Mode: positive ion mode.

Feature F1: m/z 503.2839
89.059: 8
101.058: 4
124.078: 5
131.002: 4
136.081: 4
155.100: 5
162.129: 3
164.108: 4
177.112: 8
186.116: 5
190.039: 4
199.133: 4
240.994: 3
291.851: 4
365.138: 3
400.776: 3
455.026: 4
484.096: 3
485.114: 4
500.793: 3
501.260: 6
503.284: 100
Ion formula probably C23H44NaO10+. This ion alone may not settle the call. RT = 245 s

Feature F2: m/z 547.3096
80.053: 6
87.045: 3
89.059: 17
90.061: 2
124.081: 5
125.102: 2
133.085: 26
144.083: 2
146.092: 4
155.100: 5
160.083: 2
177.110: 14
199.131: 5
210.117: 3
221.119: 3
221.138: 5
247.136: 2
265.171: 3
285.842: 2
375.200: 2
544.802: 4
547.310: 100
Ion formula probably C27H47O11+. A better scan would help confirm this. RT = 246 s

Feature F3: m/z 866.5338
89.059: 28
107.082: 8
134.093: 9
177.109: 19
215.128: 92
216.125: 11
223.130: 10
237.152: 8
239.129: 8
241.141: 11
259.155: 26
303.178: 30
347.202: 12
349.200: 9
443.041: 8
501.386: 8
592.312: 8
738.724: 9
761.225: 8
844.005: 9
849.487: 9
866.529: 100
The ion is C39H80NO19+. A better scan would help confirm this. Estimated probability 0.91. RT = 247 s.
Annotated peaks: 89.059 = C4H9O2+; 215.128 = C11H19O4+; 259.155 = C16H21NO2+•; 303.178 = C15H27O6+; 347.202 = C24H27O2+; 349.200 = C20H29O5+; 866.529 = C39H80NO19+ precursor

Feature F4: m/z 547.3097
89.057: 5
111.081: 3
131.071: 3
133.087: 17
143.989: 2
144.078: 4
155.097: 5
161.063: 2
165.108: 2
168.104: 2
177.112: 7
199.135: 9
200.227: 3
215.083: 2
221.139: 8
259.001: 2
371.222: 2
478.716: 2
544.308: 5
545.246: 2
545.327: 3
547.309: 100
Ion formula probably C27H47O11+. A better scan would help confirm this. RT = 248 s

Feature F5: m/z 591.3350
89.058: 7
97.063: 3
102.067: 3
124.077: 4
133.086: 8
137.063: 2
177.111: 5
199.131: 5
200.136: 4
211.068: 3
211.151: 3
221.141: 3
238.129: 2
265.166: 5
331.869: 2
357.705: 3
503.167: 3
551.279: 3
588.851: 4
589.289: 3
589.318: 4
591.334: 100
Ion formula probably C29H51O12+. A better scan would help confirm this. RT = 248 s

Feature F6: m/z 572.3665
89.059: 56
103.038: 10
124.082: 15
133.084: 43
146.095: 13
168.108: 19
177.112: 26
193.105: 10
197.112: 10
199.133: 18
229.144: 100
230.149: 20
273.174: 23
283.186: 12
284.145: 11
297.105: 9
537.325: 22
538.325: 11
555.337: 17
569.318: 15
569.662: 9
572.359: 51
Ion formula probably C26H54NO12+. A better scan would help confirm this. Estimated probability 0.77. RT = 248 s.
Annotated peaks: 89.059 = C4H9O2+; 103.038 = C4H7O3+; 199.133 = C11H19O3+; 229.144 = C15H19NO+•; 537.325 = C26H49O11+; 538.325 = C25H48NO11+; 555.337 = C26H51O12+; 572.359 = C26H54NO12+ precursor

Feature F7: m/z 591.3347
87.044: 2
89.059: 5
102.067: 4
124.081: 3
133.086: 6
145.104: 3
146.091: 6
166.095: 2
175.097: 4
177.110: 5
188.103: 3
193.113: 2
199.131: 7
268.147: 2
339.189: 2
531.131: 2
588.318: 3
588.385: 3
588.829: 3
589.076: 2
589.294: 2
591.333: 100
Ion formula probably C29H51O12+. A better scan would help confirm this. RT = 248 s

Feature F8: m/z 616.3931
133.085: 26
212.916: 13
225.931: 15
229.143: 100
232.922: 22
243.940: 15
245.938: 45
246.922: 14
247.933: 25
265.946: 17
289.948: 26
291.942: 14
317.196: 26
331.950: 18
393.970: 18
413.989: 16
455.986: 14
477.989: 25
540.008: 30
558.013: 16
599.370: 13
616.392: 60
Ion formula probably C28H58NO13+. A better scan would help confirm this. Some main peaks are unassigned, so the spectrum may be mixed. RT = 249 s

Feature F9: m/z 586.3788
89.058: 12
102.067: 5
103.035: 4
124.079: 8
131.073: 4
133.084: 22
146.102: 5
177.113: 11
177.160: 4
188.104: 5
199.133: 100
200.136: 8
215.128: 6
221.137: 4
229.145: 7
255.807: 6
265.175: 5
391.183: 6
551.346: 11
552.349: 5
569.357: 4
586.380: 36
Ion C27H56NO12+, likely [M+NH4]+ of C27H52O12; structure open. A better scan would help confirm this. Estimated probability 0.74. RT = 250 s.
Annotated peaks: 199.133 = C11H19O3+; 215.128 = C11H19O4+; 391.183 = C14H31O12+; 586.380 = C27H56NO12+ precursor

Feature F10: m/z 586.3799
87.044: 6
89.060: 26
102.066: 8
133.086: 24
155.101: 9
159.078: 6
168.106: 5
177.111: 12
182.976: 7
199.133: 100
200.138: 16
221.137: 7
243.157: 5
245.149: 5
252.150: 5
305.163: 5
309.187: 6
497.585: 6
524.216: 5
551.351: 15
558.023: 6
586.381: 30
Ion C27H56NO12+, likely [M+NH4]+ of C27H52O12; structure open. A better scan would help confirm this. Estimated probability 0.75. RT = 250 s.
Annotated peaks: 87.044 = C4H7O2+; 89.060 = C4H9O2+; 182.976 = C3H3O9+; 199.133 = C11H19O3+; 221.137 = C10H21O5+; 243.157 = C13H23O4+; 586.381 = C27H56NO12+ precursor

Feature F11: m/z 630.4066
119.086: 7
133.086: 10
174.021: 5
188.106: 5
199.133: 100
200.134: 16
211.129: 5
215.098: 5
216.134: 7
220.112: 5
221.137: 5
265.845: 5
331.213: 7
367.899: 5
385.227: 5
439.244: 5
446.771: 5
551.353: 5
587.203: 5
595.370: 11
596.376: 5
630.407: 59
Ion C29H60NO13+, likely [M+NH4]+ of C29H56O13; structure open. A better scan would help confirm this. Estimated probability 0.78. RT = 250 s.
Annotated peaks: 188.106 = C12H14NO+; 199.133 = C11H19O3+; 220.112 = C16H14N+; 221.137 = C10H21O5+; 595.370 = C29H55O12+; 630.407 = C29H60NO13+ precursor

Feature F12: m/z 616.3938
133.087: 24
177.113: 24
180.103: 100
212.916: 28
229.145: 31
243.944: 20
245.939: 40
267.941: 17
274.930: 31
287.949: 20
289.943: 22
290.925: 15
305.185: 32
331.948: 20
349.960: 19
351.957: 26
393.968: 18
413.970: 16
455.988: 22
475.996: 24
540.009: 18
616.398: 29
Ion formula probably C28H58NO13+. A better scan would help confirm this. Some main peaks are unassigned, so the spectrum may be mixed. RT = 251 s

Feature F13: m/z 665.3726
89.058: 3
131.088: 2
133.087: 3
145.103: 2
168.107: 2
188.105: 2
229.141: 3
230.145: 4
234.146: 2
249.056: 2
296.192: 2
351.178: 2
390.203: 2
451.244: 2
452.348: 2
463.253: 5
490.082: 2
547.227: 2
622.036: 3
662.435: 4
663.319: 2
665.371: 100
Ion formula probably C32H57O14+. A better scan would help confirm this. RT = 251 s

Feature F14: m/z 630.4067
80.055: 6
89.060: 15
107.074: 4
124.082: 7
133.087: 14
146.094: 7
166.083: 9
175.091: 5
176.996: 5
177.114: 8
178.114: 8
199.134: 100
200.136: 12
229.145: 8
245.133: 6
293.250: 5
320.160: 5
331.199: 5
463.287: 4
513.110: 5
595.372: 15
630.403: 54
Ion formula probably C29H60NO13+. A better scan would help confirm this. Estimated probability 0.86. RT = 251 s.
Annotated peaks: 89.060 = C4H9O2+; 199.134 = C14H17N+•; 245.133 = C19H17+; 630.403 = C29H60NO13+ precursor

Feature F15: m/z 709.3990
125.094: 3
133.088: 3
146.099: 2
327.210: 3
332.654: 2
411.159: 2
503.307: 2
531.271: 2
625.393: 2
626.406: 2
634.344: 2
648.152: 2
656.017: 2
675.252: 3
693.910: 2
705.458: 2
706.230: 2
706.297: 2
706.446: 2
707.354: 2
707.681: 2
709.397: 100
Ion formula probably C32H62NaO15+. This ion alone may not settle the call. RT = 253 s

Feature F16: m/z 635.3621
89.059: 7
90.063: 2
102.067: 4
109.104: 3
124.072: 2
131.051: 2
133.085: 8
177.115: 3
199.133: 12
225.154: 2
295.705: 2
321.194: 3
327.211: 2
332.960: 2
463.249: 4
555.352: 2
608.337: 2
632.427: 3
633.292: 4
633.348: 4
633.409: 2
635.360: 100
Ion formula probably C29H56NaO13+. This ion alone may not settle the call. RT = 253 s

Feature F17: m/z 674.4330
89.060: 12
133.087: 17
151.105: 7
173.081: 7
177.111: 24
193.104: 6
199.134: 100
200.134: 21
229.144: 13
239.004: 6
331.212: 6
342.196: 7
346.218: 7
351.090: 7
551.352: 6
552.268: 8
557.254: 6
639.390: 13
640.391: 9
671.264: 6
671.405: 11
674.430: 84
Ion formula probably C31H64NO14+. A better scan would help confirm this. Estimated probability 0.78. RT = 254 s.
Annotated peaks: 89.060 = C4H9O2+; 173.081 = C8H13O4+; 199.134 = C11H19O3+; 229.144 = C12H21O4+; 239.004 = C6H7O10+; 331.212 = C17H31O6+; 346.218 = C24H28NO+; 351.090 = C13H19O11+; 639.390 = C31H59O13+; 640.391 = C30H58NO13+; 674.430 = C31H64NO14+ precursor

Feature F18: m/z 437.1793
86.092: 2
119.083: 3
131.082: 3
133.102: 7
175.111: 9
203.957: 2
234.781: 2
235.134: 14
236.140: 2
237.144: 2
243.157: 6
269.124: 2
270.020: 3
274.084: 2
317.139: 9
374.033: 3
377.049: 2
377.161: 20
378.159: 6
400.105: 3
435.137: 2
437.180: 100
The ion is C20H30NaO9+. A better scan would help confirm this. Estimated probability 0.92. RT = 256 s.
Annotated peaks: 175.111 = C12H15O+; 235.134 = C14H19O3+; 236.140 = C14H20O3+•; 237.144 = C12H22NaO3+; 317.139 = C18H21O5+; 377.161 = C20H25O7+; 437.180 = C20H30NaO9+ precursor

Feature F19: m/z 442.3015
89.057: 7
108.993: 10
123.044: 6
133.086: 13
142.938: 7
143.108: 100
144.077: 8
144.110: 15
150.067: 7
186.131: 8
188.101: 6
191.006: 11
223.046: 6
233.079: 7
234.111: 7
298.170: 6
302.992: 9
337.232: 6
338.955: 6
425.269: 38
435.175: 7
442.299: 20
Ion formula probably C20H44NO9+. This ion alone may not settle the call. RT = 256 s

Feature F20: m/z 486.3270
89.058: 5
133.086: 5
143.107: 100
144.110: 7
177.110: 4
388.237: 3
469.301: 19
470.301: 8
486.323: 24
Ion formula probably C22H48NO10+. This ion alone may not settle the call. Estimated probability 0.88. RT = 257 s.
Annotated peaks: 143.107 = C8H15O2+; 469.301 = C22H45O10+; 486.323 = C22H48NO10+ precursor

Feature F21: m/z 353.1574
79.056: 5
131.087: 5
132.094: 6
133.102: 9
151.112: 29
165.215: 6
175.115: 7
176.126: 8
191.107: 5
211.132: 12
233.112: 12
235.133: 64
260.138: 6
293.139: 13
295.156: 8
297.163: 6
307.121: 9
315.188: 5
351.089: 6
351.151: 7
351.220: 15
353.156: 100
Ion formula probably C16H26NaO7+. A better scan would help confirm this. Estimated probability 0.85. RT = 257 s.
Annotated peaks: 151.112 = C10H15O+; 191.107 = C12H15O2+; 211.132 = C12H19O3+; 235.133 = C14H19O3+; 293.139 = C16H21O5+; 353.156 = C16H26NaO7+ precursor
Possible structures for C16H26O7 [M+Na]+ (probability): Picrocrocin, CC1=C(C=O)C(C)(C)CC(OC2OC(CO)C(O)C(O)C2O)C1, p=0.17; other, p=0.83

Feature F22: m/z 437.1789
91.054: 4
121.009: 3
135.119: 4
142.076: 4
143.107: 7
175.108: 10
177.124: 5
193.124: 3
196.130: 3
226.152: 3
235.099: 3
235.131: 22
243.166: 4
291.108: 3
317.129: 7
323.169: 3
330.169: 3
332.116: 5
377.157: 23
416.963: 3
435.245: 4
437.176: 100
Ion formula probably C20H30NaO9+. Estimated probability 0.58. RT = 258 s.
Annotated peaks: 91.054 = C7H7+; 143.107 = C8H15O2+; 175.108 = C10H16NaO+; 291.108 = C12H19O8+; 323.169 = C14H27O8+; 377.157 = C18H26NaO7+; 437.176 = C20H30NaO9+ precursor

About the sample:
Organism: Homo sapiens
Instrument: maXis
Preparation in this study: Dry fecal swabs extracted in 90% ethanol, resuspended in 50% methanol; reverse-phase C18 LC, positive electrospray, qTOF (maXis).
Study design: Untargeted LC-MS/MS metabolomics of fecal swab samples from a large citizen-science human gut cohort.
Material: feces
Clinical group: healthy
Extract: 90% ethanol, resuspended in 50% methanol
Title: AmericanGut3K dataset
